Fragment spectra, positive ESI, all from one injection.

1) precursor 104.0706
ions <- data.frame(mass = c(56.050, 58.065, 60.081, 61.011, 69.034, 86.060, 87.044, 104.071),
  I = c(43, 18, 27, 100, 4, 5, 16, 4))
Ion formula C4H10NO2+; adduct and structure open. Class: Carboxylic acids and derivatives. Confidence 1.00. The spectrum may be mixed. Elutes at 8.1 min. Collision energy 40.
Peaks: m/z 56.050 C3H6N+ (CH4O2 lost); m/z 58.065 C3H8N+ (CH2O2 lost); m/z 60.081 C3H10N+ (CO2 lost); m/z 69.034 C4H5O+ (H2O + NH3 lost); m/z 86.060 C4H8NO+ (H2O lost); m/z 87.044 C4H7O2+ (NH3 lost); m/z 104.071 C4H10NO2+ (precursor)

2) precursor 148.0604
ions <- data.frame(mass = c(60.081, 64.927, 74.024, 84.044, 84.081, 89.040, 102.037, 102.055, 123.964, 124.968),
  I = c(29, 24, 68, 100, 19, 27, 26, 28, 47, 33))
Ion C5H10NO4+, likely [M+H]+ of C5H9NO4; structure open. Class: Carboxylic acids and derivatives. Confidence 0.80. The spectrum may be mixed. Elutes at 8.2 min. Collision energy 40.
Peaks: m/z 60.081 C3H10N+ (C2O4 lost); m/z 74.024 C2H4NO2+ (C3H6O2 lost); m/z 84.044 C4H6NO+ (CH2O2 + H2O lost); m/z 102.055 C4H8NO2+ (CH2O2 lost)
Candidates for C5H9NO4 [M+H]+, with the chance of each: glutamic acid, NC(CCC(=O)O)C(=O)O: 0.33; 4-Hydroxyglutamate semialdehyde, NC(CC(O)C=O)C(=O)O: 0.13; threo-beta-Methylaspartic acid, CC(C(=O)O)C(N)C(=O)O: 0.07; something else: 0.47

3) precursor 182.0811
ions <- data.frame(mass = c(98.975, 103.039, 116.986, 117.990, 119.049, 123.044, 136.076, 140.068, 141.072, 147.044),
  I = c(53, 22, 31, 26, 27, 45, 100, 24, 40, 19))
Tentatively Tyrosine, NC(Cc1ccc(O)cc1)C(=O)O (C9H11NO3, [M+H]+). Confidence 0.57. The spectrum may be mixed. Elutes at 8.2 min. Collision energy 40.
Peaks: m/z 103.039 C4H7O3+ (C5H5N lost); m/z 119.049 C8H7O+ (CH5NO2 lost); m/z 123.044 C7H7O2+ (C2H5NO lost); m/z 136.076 C8H10NO+ (CH2O2 lost); m/z 147.044 C9H7O2+ (H2O + NH3 lost)
Candidates for C9H11NO3 [M+H]+, with the chance of each: Tyrosine, NC(Cc1ccc(O)cc1)C(=O)O: 0.57; something else: 0.43

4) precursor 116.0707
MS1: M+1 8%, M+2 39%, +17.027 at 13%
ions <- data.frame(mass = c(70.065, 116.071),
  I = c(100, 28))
Ion C5H10NO2+, likely [M+H]+ of C5H9NO2; structure open. Class: Carboxylic acids and derivatives. Confidence 0.76. Elutes at 8.1 min. Collision energy 40.
Peaks: m/z 70.065 C4H8N+ (CH2O2 lost); m/z 116.071 C5H10NO2+ (precursor)
Candidates for C5H9NO2 [M+H]+, with the chance of each: Proline, O=C(O)C1CCCN1: 0.34; 3-amino-4,4-dimethyloxetan-2-one, CC1(C)OC(=O)C1N: 0.04; 3-amino-4-methyloxolan-2-one, CC1COC(=O)C1N: 0.03; Allylglycine, C=CCC(N)C(=O)O: 0.03; something else: 0.56

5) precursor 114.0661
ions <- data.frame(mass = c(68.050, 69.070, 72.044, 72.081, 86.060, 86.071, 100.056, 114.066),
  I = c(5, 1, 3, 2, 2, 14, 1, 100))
[M+H]+ of C4H7N3O; a weak lead is Creatinine, CN1CC(=O)NC1=N or something close to it. Confidence 0.50. Elutes at 8.3 min. Collision energy 40.
Peaks: m/z 72.044 C3H6NO+ (CH2N2 lost); m/z 86.071 C3H8N3+ (CO lost); m/z 114.066 C4H8N3O+ (precursor)
Candidates, with the chance of each: Creatinine, CN1CC(=O)NC1=N as [M+H]+: 0.25; Creatine, CN(CC(=O)O)C(=N)N as [M+H-H2O]+: 0.07; something else: 0.68

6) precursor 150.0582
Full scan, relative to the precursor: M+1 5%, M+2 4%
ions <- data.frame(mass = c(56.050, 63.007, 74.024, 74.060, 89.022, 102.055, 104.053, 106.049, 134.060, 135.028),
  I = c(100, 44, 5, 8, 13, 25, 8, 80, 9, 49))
Methionine, CSCCC(N)C(=O)O; C5H11NO2S, [M+H]+. No standard was run. Much of the strong signal is not assigned to this ion. Elutes at 8.2 min. Collision energy 40.

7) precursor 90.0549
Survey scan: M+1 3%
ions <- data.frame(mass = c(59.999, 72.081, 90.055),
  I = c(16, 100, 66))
Ion formula C3H8NO2+; adduct and structure open. This scan alone may not settle the call. Elutes at 8.5 min. Collision energy 40.

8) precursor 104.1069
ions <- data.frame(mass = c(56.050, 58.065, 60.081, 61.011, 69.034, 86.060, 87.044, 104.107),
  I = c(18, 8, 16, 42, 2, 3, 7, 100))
Ion formula C5H14NO+; adduct and structure open. The spectrum may be mixed. Elutes at 8.1 min. Collision energy 40.

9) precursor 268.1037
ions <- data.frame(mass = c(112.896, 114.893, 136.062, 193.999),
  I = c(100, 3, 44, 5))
Ion formula C10H14N5O4+; adduct and structure open. This scan alone may not settle the call. Much of the strong signal is not assigned to this ion. The spectrum may be mixed. Elutes at 8.6 min. Collision energy 40.

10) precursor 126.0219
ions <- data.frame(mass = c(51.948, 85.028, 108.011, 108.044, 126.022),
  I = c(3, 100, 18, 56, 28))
Ion formula C2H8NO3S+; adduct and structure open. This scan alone may not settle the call. Much of the strong signal is not assigned to this ion. The spectrum may be mixed. Elutes at 8.4 min. Collision energy 40.

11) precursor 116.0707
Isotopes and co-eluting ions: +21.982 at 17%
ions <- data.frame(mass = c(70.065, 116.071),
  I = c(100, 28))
Proline, O=C(O)C1CCCN1; C5H9NO2, [M+H]+. No standard was run. Class: Carboxylic acids and derivatives. This scan alone may not settle the call. Confidence 0.90. Elutes at 8.3 min. Collision energy 40.
Peaks: m/z 70.065 C4H8N+ pyrrolinium (proline/pyrrolidine immonium); m/z 116.071 C5H10NO2+ (precursor)
Candidates for C5H9NO2 [M+H]+, with the chance of each: Proline, O=C(O)C1CCCN1: 0.90; something else: 0.10

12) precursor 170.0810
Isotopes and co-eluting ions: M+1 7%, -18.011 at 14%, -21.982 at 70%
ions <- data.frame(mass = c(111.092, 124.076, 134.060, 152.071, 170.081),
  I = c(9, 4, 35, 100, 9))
Likely pyridoxine, Cc1ncc(CO)c(CO)c1O or a close isomer (C8H11NO3, [M+H]+). Class: Pyridines and derivatives. Confidence 0.85. Elutes at 8.4 min. Collision energy 40.
Peaks: m/z 124.076 C7H10NO+ (CH2O2 lost); m/z 134.060 C8H8NO+ (2 H2O lost); m/z 152.071 C8H10NO2+ (H2O lost); m/z 170.081 C8H12NO3+ (precursor)
Candidates for C8H11NO3 [M+H]+, with the chance of each: pyridoxine, Cc1ncc(CO)c(CO)c1O: 0.46; something else: 0.54

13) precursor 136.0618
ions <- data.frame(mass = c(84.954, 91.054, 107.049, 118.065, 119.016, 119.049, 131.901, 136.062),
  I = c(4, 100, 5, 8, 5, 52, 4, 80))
Ion formula C5H6N5+; adduct and structure open. Much of the strong signal is not assigned to this ion. The spectrum may be mixed. Elutes at 8.6 min. Collision energy 40.

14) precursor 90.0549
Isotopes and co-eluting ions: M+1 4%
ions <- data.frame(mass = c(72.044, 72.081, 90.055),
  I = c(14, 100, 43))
Ion formula C3H8NO2+; adduct and structure open. Much of the strong signal is not assigned to this ion. Elutes at 8.3 min. Collision energy 40.

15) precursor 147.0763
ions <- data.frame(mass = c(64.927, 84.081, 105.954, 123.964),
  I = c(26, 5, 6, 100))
Ion formula C5H11N2O3+; adduct and structure open. Much of the strong signal is not assigned to this ion. The spectrum may be mixed. Elutes at 8.2 min. Collision energy 40.

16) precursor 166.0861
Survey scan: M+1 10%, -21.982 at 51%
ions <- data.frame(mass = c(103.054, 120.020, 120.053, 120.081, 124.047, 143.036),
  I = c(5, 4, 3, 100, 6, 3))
[M+H]+ of C9H11NO2, probably Phenylalanine, NC(Cc1ccccc1)C(=O)O. Class: Carboxylic acids and derivatives. Confidence 0.77. Elutes at 8.3 min. Collision energy 40.
Peaks: m/z 103.054 C8H7+ (CH5NO2 lost); m/z 120.081 C8H10N+ phenylalanine immonium
Candidates for C9H11NO2 [M+H]+, with the chance of each: Phenylalanine, NC(Cc1ccccc1)C(=O)O: 0.77; something else: 0.23

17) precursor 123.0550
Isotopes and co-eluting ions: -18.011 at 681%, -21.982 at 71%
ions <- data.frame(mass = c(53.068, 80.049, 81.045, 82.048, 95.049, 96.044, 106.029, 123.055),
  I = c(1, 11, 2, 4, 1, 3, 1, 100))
[M+H]+ of C6H6N2O, probably Nicotinamide, NC(=O)c1cccnc1. Class: Pyridines and derivatives. Confidence 0.88. Elutes at 8.2 min. Collision energy 40.
Peaks: m/z 80.049 C5H6N+ (HNCO lost); m/z 81.045 C4H5N2+ (C2H2O lost); m/z 96.044 C5H6NO+ (HCN lost); m/z 106.029 C6H4NO+ (NH3 lost); m/z 123.055 C6H7N2O+ (precursor)
Candidates for C6H6N2O [M+H]+, with the chance of each: Nicotinamide, NC(=O)c1cccnc1: 0.88; something else: 0.12

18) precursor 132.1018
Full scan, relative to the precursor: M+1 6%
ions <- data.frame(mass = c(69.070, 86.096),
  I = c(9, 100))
Ion C6H14NO2+, likely [M+H]+ of C6H13NO2; structure open. Class: Carboxylic acids and derivatives. Confidence 0.73. Elutes at 8.0 min. Collision energy 40.
Peaks: m/z 69.070 C5H9+ (CH5NO2 lost); m/z 86.096 C5H12N+ (CH2O2 lost)
Candidates for C6H13NO2 [M+H]+, with the chance of each: Leucine, CC(C)CC(N)C(=O)O: 0.14; Isoleucine, CCC(C)C(N)C(=O)O: 0.10; Norleucine, CCCCC(N)C(=O)O: 0.04; something else: 0.72

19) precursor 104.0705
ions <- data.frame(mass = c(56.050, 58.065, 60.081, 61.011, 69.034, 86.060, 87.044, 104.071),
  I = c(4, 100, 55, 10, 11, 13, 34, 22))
Ion C4H10NO2+, likely [M+H]+ of C4H9NO2; structure open. Confidence 0.88. The spectrum may be mixed. Elutes at 8.6 min. Collision energy 40.
Peaks: m/z 58.065 C3H8N+ (CH2O2 lost); m/z 60.081 C3H10N+ (CO2 lost); m/z 69.034 C4H5O+ (H2O + NH3 lost); m/z 86.060 C4H8NO+ (H2O lost); m/z 87.044 C4H7O2+ (NH3 lost); m/z 104.071 C4H10NO2+ (precursor)

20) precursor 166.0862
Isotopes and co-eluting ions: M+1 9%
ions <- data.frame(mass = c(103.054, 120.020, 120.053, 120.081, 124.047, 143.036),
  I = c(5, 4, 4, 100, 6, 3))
[M+H]+ of C9H11NO2, probably Phenylalanine, NC(Cc1ccccc1)C(=O)O. Class: Carboxylic acids and derivatives. Confidence 0.77. Elutes at 8.5 min. Collision energy 40.
Peaks: m/z 103.054 C8H7+ (CH5NO2 lost); m/z 120.081 C8H10N+ phenylalanine immonium
Candidates for C9H11NO2 [M+H]+, with the chance of each: Phenylalanine, NC(Cc1ccccc1)C(=O)O: 0.77; something else: 0.23

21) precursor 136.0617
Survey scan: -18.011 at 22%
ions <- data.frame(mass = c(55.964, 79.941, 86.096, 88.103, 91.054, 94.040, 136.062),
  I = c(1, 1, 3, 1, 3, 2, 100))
Best ion formula, uncertain: C5H6N5+. This scan alone may not settle the call. Elutes at 8.1 min. Collision energy 40.

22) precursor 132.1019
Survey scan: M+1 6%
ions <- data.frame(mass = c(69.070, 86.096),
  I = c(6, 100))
[M+H]+ of C6H13NO2; a weak lead is Isoleucine, CCC(C)C(N)C(=O)O or something close to it. Class: Carboxylic acids and derivatives. Confidence 0.53. Elutes at 8.6 min. Collision energy 40.
Peaks: m/z 69.070 C5H9+ (CH5NO2 lost); m/z 86.096 C5H12N+ (CH2O2 lost)
Candidates for C6H13NO2 [M+H]+, with the chance of each: Isoleucine, CCC(C)C(N)C(=O)O: 0.32; Leucine, CC(C)CC(N)C(=O)O: 0.09; Norleucine, CCCCC(N)C(=O)O: 0.03; something else: 0.56

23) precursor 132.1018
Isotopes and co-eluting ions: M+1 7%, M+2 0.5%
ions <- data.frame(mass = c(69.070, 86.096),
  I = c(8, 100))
[M+H]+ of C6H13NO2; a weak lead is Isoleucine, CCC(C)C(N)C(=O)O or something close to it. Class: Carboxylic acids and derivatives. Confidence 0.53. Elutes at 8.4 min. Collision energy 40.
Peaks: m/z 69.070 C5H9+ (CH5NO2 lost); m/z 86.096 C5H12N+ (CH2O2 lost)
Candidates for C6H13NO2 [M+H]+, with the chance of each: Isoleucine, CCC(C)C(N)C(=O)O: 0.32; Leucine, CC(C)CC(N)C(=O)O: 0.09; Norleucine, CCCCC(N)C(=O)O: 0.03; something else: 0.56

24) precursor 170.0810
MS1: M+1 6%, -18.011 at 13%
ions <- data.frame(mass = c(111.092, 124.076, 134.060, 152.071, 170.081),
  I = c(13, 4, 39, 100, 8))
Likely pyridoxine, Cc1ncc(CO)c(CO)c1O or a close isomer (C8H11NO3, [M+H]+). Class: Pyridines and derivatives. Confidence 0.85. Elutes at 8.2 min. Collision energy 40.
Peaks: m/z 124.076 C7H10NO+ (CH2O2 lost); m/z 134.060 C8H8NO+ (2 H2O lost); m/z 152.071 C8H10NO2+ (H2O lost); m/z 170.081 C8H12NO3+ (precursor)
Candidates for C8H11NO3 [M+H]+, with the chance of each: pyridoxine, Cc1ncc(CO)c(CO)c1O: 0.46; something else: 0.54

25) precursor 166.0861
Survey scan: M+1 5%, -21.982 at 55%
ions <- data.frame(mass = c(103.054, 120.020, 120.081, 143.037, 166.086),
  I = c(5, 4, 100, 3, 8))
[M+H]+ of C9H11NO2, probably Phenylalanine, NC(Cc1ccccc1)C(=O)O. Class: Carboxylic acids and derivatives. Confidence 0.78. Elutes at 8.1 min. Collision energy 40.
Peaks: m/z 103.054 C8H7+ (CH5NO2 lost); m/z 120.081 C8H10N+ phenylalanine immonium; m/z 166.086 C9H12NO2+ (precursor)
Candidates for C9H11NO2 [M+H]+, with the chance of each: Phenylalanine, NC(Cc1ccccc1)C(=O)O: 0.78; something else: 0.22

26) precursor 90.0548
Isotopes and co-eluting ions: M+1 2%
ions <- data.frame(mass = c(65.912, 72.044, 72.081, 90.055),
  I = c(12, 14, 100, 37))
Ion formula C3H8NO2+; adduct and structure open. This scan alone may not settle the call. Much of the strong signal is not assigned to this ion. Elutes at 8.1 min. Collision energy 40.

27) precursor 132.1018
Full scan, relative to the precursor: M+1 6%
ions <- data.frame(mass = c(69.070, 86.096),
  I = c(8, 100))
[M+H]+ of C6H13NO2; a weak lead is Isoleucine, CCC(C)C(N)C(=O)O or something close to it. Class: Carboxylic acids and derivatives. Confidence 0.53. Elutes at 8.2 min. Collision energy 40.
Peaks: m/z 69.070 C5H9+ (CH5NO2 lost); m/z 86.096 C5H12N+ (CH2O2 lost)
Candidates for C6H13NO2 [M+H]+, with the chance of each: Isoleucine, CCC(C)C(N)C(=O)O: 0.32; Leucine, CC(C)CC(N)C(=O)O: 0.09; Norleucine, CCCCC(N)C(=O)O: 0.03; something else: 0.56

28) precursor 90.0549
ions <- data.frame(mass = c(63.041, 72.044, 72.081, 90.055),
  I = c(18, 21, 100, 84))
Ion C3H8NO2+, likely [M+H]+ of C3H7NO2; structure open. Elutes at 8.7 min. Collision energy 40.

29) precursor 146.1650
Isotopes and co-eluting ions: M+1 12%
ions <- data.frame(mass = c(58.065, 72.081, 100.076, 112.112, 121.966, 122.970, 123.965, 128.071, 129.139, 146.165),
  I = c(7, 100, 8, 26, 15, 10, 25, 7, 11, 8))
[M+H]+ of C7H19N3, probably spermidine, NCCCCNCCCN. Class: Organonitrogen compounds. This scan alone may not settle the call. Confidence 0.79. Elutes at 8.5 min. Collision energy 40.
Peaks: m/z 58.065 C3H8N+ (C4H12N2 lost); m/z 72.081 C4H10N+ from *CCCCN; m/z 129.139 C7H17N2+ (NH3 lost); m/z 146.165 C7H20N3+ (precursor)
Candidates for C7H19N3 [M+H]+, with the chance of each: spermidine, NCCCCNCCCN: 0.79; something else: 0.21

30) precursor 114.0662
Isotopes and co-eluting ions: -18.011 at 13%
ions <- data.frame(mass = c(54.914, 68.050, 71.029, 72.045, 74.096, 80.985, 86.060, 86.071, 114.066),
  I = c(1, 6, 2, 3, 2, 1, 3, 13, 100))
Tentatively Creatinine, CN1CC(=O)NC1=N (C4H7N3O, [M+H]+). Class: Carboxylic acids and derivatives. Confidence 0.57. Elutes at 8.1 min. Collision energy 40.
Peaks: m/z 72.045 C3H6NO+ (CH2N2 lost); m/z 86.071 C3H8N3+ (CO lost); m/z 114.066 C4H8N3O+ (precursor)
Candidates, with the chance of each: Creatinine, CN1CC(=O)NC1=N as [M+H]+: 0.57; Creatine, CN(CC(=O)O)C(=N)N as [M+H-H2O]+: 0.05; something else: 0.38

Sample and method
Organism or sample type: Mus musculus
Mass spectrometer: Thermo Q Exactive Plus Orbitrap
Preparation in this study: BMDMs extracted with cold 80:20 methanol/water; HILIC XBridge Amide column, pH 9 ammonium acetate/hydroxide and acetonitrile gradient; Q Exactive, positive/negative polarity switching, data-dependent MS2.
Sample metadata: treatment: IL-4; material: bone marrow-derived macrophages; dose: 20 ng/mL; genotype: wild type; time: 16 hours
Data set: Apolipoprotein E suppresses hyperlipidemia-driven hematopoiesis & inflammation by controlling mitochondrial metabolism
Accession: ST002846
